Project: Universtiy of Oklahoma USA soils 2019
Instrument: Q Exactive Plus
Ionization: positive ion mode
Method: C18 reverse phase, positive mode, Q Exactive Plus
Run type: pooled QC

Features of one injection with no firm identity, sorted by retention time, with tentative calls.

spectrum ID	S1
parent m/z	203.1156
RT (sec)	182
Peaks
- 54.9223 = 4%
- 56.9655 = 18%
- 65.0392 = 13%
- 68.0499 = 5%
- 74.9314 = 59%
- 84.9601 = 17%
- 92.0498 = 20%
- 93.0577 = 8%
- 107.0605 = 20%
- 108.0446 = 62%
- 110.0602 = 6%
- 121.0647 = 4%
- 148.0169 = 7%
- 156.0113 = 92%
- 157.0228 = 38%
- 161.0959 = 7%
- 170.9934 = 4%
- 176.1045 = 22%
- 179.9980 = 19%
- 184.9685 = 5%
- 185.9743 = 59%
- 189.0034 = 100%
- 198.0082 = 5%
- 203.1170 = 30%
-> Best ion formula, uncertain: C10H16N2NaO+. The call may need more than this one scan. Some main peaks are unassigned, so the spectrum may be mixed.

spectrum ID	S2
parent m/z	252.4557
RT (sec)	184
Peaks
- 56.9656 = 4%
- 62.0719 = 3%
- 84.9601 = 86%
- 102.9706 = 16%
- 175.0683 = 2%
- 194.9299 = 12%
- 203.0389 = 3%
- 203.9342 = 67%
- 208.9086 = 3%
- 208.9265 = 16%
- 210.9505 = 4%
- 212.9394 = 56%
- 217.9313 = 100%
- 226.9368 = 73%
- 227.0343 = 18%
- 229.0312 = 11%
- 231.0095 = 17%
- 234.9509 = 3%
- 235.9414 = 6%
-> Likely inorganic or metal-containing ion. Confidence 0.80.

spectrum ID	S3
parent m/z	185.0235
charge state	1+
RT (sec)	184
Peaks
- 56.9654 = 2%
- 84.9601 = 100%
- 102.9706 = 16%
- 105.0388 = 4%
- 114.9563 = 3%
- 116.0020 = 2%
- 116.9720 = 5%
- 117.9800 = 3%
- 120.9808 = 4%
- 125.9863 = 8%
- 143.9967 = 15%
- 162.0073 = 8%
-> Reads as calcium adduct ion (CaC5H9N2O3+). Confidence 0.93.
